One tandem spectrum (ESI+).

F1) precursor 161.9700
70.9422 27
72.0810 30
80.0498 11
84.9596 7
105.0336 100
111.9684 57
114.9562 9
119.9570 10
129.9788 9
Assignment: No annotation. It comes off at 2.8 min.

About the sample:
Instrument: Q Exactive
Run type: blank
Project: ABX 3D Mouse Plates 22-28
MassIVE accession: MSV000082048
